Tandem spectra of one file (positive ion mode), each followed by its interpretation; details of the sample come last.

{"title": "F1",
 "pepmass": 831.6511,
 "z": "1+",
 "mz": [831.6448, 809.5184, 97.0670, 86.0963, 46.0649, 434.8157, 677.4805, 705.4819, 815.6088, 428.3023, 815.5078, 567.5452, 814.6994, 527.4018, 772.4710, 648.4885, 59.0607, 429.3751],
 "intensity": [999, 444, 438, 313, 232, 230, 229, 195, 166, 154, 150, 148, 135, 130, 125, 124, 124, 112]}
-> Low-mass fragments fit 86.0963 C5H12N+, 59.0607 C2H7N2+, 46.0649 C2H8N+.

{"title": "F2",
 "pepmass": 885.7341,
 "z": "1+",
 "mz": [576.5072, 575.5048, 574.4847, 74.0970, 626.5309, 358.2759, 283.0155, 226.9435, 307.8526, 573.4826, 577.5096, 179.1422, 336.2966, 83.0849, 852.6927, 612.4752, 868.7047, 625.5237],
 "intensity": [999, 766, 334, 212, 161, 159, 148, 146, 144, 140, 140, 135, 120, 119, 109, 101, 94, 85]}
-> Low-mass fragments fit 83.0849 C6H11+, 74.0970 C4H12N+.

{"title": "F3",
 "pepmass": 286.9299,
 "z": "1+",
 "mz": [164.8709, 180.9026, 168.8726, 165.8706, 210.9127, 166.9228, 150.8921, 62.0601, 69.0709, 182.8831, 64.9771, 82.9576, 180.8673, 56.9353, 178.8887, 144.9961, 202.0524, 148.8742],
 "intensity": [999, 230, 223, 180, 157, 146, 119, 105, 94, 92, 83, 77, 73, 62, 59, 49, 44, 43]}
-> Likely inorganic or metal-containing ion.

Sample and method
Source: Homo sapiens
Instrument: 6545 Q-TOF LC/MS
Title: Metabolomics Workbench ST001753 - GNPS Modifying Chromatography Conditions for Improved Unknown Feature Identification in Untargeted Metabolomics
Keywords: GNPS
